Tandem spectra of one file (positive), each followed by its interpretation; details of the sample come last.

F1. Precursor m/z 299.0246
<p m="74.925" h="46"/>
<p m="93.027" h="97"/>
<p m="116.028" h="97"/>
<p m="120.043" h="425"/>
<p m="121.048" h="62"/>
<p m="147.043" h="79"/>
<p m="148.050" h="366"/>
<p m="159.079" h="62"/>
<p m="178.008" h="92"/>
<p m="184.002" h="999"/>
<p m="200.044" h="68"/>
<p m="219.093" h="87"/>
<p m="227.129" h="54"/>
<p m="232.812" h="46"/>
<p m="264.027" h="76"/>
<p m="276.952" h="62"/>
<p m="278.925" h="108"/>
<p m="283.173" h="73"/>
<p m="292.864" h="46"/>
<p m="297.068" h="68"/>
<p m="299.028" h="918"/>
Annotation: Best ion formula, uncertain: C10H11N4O3S2+. A better scan would help confirm this. Retention 160 s.

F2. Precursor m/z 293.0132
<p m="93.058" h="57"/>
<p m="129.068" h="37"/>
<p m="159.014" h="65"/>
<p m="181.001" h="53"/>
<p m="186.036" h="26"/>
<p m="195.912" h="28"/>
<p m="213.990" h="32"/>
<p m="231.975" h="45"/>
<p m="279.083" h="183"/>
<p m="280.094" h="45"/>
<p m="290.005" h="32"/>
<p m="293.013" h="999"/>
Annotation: Ion formula C9H10N4NaO2S2+; adduct and structure open. This ion alone may not settle the call. Retention 151 s.

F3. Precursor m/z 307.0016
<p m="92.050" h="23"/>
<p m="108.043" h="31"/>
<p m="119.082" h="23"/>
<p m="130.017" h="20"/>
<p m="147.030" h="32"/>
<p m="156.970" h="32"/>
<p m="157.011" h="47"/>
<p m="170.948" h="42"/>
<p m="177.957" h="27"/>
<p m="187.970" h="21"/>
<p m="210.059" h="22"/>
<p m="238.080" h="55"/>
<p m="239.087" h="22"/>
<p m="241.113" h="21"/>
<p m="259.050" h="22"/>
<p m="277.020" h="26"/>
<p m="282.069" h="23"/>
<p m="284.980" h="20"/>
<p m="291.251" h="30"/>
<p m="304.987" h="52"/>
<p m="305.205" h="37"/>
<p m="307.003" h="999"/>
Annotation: Ion formula C10H9ClN4NaO2S+; adduct and structure open. This ion alone may not settle the call. Retention 166 s.

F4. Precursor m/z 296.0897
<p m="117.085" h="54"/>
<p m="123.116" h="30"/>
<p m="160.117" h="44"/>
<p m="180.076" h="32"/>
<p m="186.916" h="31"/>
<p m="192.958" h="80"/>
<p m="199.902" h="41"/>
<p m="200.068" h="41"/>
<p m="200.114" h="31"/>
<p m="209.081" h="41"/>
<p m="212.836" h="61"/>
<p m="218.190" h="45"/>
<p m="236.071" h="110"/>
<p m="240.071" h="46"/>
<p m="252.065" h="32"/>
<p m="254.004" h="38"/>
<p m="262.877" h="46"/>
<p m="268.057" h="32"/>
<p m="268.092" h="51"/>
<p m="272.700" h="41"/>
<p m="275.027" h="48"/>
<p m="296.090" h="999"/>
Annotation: Best ion formula, uncertain: C15H15NNaO4+. Retention 130 s.

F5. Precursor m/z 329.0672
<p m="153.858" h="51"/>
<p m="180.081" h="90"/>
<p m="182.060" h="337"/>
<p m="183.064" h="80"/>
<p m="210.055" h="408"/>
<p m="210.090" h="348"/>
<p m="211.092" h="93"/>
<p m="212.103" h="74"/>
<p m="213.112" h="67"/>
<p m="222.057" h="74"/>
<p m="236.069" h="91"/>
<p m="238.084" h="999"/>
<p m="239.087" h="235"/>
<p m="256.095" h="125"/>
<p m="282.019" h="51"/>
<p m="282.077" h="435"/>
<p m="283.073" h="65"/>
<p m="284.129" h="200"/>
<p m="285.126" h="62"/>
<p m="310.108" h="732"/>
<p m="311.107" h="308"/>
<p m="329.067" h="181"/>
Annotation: Best ion formula, uncertain: C13H14N4NaO3S+. This ion alone may not settle the call. Retention 145 s.

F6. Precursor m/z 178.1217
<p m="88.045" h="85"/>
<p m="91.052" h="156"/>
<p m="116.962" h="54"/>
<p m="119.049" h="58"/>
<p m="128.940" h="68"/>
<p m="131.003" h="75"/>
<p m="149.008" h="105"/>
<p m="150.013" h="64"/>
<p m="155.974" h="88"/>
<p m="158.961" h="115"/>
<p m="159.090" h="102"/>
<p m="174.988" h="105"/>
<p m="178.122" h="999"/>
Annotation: Ion formula C11H16NO+; adduct and structure open. A better scan would help confirm this. Retention 106 s.

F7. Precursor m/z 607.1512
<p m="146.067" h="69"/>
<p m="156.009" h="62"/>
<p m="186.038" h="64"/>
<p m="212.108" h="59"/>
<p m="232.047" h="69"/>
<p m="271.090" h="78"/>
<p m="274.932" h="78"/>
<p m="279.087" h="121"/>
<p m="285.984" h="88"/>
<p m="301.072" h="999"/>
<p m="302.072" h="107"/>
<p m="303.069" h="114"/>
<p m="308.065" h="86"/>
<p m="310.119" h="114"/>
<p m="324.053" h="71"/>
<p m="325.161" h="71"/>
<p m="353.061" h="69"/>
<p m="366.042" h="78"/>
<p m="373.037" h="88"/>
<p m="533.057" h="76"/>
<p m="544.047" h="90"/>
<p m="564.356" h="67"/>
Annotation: Formula candidates: C25H27N4O14+ 0.08. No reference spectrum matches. Retention 146 s.

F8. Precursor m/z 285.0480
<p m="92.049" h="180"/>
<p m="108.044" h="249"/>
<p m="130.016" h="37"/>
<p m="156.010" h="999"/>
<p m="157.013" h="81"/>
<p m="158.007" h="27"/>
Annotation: [M+H]+ of C10H12N4O2S2, probably Sulfaethidole, CCc1nnc(NS(=O)(=O)c2ccc(N)cc2)s1. Class: Benzene and substituted derivatives. Retention 169 s.
Chance of each structure for C10H12N4O2S2 [M+H]+: Sulfaethidole, CCc1nnc(NS(=O)(=O)c2ccc(N)cc2)s1 0.89; not listed 0.11
Fragment ions: 156.010 C6H6NO2S+ (piece *S(=O)(=O)c1ccc(N)cc1); 108.044 C6H6NO+; 92.049 C6H6N+ (piece *c1ccc(N)cc1)

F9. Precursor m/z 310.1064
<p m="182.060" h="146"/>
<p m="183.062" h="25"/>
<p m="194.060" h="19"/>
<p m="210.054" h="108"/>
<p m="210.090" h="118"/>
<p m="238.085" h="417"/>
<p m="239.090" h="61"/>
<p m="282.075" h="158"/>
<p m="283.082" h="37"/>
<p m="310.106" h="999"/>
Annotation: Best ion formula, uncertain: C18H16NO4+. Retention 152 s.
Fragment ions: 310.106 C18H16NO4+ (precursor); 282.075 C16H12NO4+; 238.085 C15H12NO2+; 210.090 C14H12NO+; 210.054 C13H8NO2+; 194.060 C13H8NO+; 182.060 C12H8NO+

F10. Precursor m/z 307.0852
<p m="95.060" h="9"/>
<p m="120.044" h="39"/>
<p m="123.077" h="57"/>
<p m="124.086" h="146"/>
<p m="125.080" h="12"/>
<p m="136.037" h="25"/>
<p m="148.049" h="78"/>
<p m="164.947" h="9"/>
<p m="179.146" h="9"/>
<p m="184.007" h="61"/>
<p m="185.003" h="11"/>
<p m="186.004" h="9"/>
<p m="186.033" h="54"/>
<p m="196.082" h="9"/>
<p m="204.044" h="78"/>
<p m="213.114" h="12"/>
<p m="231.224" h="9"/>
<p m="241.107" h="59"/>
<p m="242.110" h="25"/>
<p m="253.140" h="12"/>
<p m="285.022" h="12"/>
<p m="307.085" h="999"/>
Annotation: [M+H]+ of C13H14N4O3S; best candidate, uncertain: Cc1cc(C)nc(NS(=O)(=O)c2ccc(NC=O)cc2)n1. Class: Benzene and substituted derivatives. Retention 145 s.
Chance of each structure for C13H14N4O3S [M+H]+: Cc1cc(C)nc(NS(=O)(=O)c2ccc(NC=O)cc2)n1 0.69; not listed 0.31
Fragment ions: 307.085 C13H15N4O3S+ (precursor); 241.107 C13H13N4O+; 213.114 C12H13N4+; 204.044 C6H10N3O3S+; 186.033 C6H8N3O2S+; 136.037 C5H4N4O+•; 124.086 C6H10N3+; 120.044 C7H6NO+; 95.060 C5H7N2+

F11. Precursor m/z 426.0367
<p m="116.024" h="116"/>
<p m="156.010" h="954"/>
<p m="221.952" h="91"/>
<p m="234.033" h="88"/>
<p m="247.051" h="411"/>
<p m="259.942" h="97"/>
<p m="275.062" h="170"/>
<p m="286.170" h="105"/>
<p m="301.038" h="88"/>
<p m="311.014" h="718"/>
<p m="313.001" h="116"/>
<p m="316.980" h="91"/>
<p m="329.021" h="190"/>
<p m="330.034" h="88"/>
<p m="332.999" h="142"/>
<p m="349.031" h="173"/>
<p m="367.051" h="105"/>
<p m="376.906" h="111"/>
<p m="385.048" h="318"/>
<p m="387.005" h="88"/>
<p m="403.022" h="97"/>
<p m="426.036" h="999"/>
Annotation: Best ion formula, uncertain: C15H16N5O4S3+. A better scan would help confirm this. Retention 208 s.
Chance of each structure for C15H15N5O4S3 [M+H]+: Cc1nnc(NS(=O)(=O)c2ccc(NS(=O)(=O)c3ccc(N)cc3)cc2)s1 (in silico) 0.14; not listed 0.86
Fragment ions: 426.036 C15H16N5O4S3+ (precursor); 367.051 C14H15N4O4S2+; 332.999 C14H9N2O4S2+; 330.034 C15H12N3O2S2+; 301.038 C13H9N4O3S+; 247.051 C10H9N5OS+•

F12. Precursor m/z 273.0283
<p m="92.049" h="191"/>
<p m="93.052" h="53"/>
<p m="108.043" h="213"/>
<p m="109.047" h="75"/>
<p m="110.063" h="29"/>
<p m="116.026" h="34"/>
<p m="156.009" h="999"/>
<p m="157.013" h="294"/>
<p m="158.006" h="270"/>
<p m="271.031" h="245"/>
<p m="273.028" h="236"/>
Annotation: By mass alone: 92.049 C6H6N+. Formula candidates: C8H9N4O5S+ 0.18. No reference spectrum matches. Retention 151 s.

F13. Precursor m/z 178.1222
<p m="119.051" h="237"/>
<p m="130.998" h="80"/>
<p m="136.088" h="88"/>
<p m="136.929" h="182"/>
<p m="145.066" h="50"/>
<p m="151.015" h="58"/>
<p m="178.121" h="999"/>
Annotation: Best ion formula, uncertain: C11H16NO+. Retention 192 s.

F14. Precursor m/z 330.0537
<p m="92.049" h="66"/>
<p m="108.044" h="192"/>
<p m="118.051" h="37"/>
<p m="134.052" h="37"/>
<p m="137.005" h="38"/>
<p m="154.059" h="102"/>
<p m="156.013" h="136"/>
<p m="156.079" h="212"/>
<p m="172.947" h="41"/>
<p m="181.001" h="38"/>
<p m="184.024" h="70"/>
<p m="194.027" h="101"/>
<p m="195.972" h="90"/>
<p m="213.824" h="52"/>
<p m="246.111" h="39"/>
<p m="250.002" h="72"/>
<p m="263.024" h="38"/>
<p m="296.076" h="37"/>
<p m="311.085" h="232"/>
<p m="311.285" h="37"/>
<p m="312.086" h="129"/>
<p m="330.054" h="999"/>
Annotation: By mass alone: 118.051 C4H8NO3+, 108.044 C6H6NO+, 92.049 C6H6N+. No formula scored well. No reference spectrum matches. Retention 206 s.

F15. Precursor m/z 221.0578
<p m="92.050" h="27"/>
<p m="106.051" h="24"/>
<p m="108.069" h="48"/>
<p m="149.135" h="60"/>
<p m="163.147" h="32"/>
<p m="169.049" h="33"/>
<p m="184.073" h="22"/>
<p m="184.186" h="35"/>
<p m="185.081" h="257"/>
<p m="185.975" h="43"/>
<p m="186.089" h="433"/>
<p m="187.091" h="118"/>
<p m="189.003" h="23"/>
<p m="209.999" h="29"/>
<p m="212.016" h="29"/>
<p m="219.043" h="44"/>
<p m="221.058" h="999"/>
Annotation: Likely formula C10H9ClN4 ([M+H]+, ion C10H10ClN4+). A better scan would help confirm this. Retention 166 s.
Fragment ions: 221.058 C10H10ClN4+ (precursor); 186.089 C10H10N4+•; 185.081 C10H9N4+; 92.050 C6H6N+

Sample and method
Study organism: Homo sapiens
MS platform: maXis
Study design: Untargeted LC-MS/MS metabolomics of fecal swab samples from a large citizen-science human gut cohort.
Study: AmericanGut3K dataset
Keywords: Fecal
